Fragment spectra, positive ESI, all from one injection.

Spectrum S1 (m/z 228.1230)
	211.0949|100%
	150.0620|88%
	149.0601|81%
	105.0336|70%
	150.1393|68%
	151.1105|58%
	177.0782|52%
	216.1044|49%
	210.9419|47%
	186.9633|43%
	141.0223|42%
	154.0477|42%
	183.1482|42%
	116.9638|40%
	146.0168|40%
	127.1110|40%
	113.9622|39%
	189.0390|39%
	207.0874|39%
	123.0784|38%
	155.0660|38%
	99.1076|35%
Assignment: Best ion formula, uncertain: C11H18NO4+. Much of the strong signal is not assigned to this ion. Elutes at 1.2 min.

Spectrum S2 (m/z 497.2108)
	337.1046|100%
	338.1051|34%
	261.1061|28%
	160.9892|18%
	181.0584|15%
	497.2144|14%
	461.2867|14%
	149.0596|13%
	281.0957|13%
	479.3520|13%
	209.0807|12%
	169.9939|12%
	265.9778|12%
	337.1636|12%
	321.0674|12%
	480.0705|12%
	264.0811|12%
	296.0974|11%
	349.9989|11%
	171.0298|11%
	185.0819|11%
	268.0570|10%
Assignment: Candidate ion formulas, none certain: C27H33N2O5S+ 0.09. Elutes at 1.3 min.

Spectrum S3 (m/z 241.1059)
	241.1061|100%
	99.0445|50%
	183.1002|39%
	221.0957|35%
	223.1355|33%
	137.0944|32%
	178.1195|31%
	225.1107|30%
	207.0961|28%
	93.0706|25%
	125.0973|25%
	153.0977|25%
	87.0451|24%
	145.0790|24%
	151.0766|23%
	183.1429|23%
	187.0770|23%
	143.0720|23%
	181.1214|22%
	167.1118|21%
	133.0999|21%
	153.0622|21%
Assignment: Best ion formula, uncertain: C10H18NaO5+. This ion alone may not settle the call. Elutes at 3.0 min.

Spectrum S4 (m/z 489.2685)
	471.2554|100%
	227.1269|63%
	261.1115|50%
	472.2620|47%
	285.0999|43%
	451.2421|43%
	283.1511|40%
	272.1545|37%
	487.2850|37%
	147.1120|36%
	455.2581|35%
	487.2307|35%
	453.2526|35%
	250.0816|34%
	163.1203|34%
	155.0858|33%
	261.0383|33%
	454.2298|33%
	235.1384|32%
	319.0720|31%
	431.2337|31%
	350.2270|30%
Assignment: Mass differences fit H2O to 471.2554, H2O + NH3 to 454.2298. Small ions: 155.0858 C12H11+, 147.1120 C6H15N2O2+. Elutes at 4.5 min.

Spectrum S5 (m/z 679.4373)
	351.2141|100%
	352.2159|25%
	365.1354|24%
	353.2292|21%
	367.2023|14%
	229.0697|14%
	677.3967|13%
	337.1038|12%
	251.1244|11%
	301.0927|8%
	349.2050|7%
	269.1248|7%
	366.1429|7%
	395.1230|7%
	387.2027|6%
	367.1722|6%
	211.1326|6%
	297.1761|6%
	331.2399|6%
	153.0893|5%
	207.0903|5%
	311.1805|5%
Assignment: Best ion formula, uncertain: C36H64NaO10+. This ion alone may not settle the call. Elutes at 4.6 min.
Annotated peaks: m/z 153.0893 C7H14NaO2+; m/z 251.1244 C12H20NaO4+; m/z 269.1248 C10H21O8+; m/z 301.0927 C13H17O8+

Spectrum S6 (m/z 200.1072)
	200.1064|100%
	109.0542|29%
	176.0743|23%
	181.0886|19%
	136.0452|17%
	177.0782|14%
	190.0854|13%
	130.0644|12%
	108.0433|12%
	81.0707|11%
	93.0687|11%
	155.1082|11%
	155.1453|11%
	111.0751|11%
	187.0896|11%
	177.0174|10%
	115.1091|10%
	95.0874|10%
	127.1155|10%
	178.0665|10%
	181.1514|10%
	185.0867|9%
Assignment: Best ion formula, uncertain: C13H14NO+. Elutes at 4.6 min.

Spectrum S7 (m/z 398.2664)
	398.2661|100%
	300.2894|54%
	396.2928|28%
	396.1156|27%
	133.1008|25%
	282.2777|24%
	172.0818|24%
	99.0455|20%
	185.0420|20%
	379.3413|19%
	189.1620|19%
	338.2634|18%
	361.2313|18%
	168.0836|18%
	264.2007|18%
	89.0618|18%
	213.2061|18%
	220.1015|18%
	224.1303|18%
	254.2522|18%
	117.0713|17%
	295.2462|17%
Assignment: A weak lead: SPBP 18:0;O3, C18H40NO6P, [M+H]+. Elutes at 5.3 min.

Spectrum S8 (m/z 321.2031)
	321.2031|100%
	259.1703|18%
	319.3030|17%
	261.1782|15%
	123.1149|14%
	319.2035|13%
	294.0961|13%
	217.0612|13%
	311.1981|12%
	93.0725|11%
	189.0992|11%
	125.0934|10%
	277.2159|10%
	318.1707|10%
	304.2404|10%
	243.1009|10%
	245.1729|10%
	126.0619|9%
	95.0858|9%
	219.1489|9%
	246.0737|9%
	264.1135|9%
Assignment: Best ion formula, uncertain: C17H30NaO4+. This ion alone may not settle the call. Elutes at 5.4 min.

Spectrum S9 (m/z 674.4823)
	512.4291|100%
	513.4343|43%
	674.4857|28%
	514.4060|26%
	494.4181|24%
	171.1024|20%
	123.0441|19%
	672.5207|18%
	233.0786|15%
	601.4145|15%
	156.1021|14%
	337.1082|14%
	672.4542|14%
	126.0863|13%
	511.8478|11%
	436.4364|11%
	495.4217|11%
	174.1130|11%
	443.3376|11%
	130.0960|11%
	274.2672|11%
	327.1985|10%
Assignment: A weak lead: HexCer 30:2;O4, C36H67NO10, [M+H]+. Elutes at 7.5 min.
Annotated peaks: m/z 123.0441 C7H7O2+; m/z 156.1021 C8H14NO2+; m/z 171.1024 C9H15O3+; m/z 174.1130 C8H16NO3+; m/z 443.3376 C25H47O6+; m/z 494.4181 C30H56NO4+; m/z 512.4291 C30H58NO5+; m/z 514.4060 C29H56NO6+; m/z 674.4857 C36H68NO10+ (precursor)

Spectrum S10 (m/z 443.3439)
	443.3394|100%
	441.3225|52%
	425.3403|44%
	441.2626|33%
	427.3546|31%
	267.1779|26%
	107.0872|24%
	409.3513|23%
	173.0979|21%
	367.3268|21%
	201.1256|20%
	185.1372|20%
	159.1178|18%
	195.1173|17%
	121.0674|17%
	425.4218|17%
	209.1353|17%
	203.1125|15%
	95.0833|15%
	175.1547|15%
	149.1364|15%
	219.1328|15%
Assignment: Small ions: 159.1178 C12H15+. Elutes at 7.5 min.

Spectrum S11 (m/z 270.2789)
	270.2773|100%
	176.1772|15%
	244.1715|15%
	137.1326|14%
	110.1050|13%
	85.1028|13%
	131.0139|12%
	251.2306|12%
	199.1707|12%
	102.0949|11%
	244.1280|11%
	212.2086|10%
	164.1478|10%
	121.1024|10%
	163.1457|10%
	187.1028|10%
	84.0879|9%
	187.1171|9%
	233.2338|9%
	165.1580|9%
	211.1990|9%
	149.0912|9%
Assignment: Small ions: 85.1028 C6H13+. Elutes at 7.6 min.

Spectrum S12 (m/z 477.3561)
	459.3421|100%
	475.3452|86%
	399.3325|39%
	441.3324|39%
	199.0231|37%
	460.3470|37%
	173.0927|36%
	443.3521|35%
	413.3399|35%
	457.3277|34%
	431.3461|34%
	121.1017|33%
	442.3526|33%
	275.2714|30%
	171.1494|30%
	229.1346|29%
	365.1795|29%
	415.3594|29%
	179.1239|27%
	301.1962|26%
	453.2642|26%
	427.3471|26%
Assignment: Mass differences fit H2O to 459.3421, 2 H2O to 441.3324, CH2O2 + H2O to 413.3399. Small ions: 121.1017 C9H13+. Elutes at 7.7 min.

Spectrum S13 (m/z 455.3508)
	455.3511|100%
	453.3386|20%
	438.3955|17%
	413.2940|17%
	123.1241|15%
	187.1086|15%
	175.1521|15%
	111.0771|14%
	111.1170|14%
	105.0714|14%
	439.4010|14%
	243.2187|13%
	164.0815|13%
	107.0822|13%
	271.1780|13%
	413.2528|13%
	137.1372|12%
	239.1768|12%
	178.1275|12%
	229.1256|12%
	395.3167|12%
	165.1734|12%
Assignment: Best ion formula, uncertain: C30H47O3+. Much of the strong signal is not assigned to this ion. Elutes at 8.4 min.

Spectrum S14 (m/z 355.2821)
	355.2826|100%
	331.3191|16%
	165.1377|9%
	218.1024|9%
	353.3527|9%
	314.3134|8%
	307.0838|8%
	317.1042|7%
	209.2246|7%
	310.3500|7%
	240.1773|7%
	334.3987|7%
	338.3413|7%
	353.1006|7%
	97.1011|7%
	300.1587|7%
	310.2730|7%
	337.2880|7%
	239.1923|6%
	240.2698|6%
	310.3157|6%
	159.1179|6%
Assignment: Mass differences fit C6H10O4 to 209.2246. Small ions: 97.1011 C7H13+. Elutes at 8.9 min.

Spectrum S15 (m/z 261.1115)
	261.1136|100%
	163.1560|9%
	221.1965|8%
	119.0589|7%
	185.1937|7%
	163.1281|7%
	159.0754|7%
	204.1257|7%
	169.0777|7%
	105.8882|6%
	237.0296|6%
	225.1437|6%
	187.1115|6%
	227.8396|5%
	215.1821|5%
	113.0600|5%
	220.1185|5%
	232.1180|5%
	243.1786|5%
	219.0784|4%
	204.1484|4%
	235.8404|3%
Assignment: Mass differences fit C2H2O3 to 187.1115. Elutes at 9.1 min.

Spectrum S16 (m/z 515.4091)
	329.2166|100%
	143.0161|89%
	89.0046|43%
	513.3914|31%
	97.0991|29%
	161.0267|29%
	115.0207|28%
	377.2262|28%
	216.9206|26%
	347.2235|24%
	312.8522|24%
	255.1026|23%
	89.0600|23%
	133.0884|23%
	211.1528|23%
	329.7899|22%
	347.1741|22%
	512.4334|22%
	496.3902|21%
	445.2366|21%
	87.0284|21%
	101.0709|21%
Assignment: Small ions: 101.0709 C4H9N2O+, 89.0600 C4H9O2+. Elutes at 9.5 min.

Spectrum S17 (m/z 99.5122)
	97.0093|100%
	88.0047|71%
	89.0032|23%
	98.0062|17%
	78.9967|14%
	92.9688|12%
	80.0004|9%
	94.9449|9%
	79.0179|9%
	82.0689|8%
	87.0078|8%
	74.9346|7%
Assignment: No confident match or formula. Elutes at 10.0 min.

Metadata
Organism or sample type: Homo sapiens
Mass spectrometer: maXis (Bruker Daltonics maXis series)
Preparation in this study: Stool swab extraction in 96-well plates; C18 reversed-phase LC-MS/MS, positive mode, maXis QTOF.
Material: human stool
Project: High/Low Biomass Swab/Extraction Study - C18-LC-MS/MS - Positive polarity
Tags: HighBiomass, LowBiomass
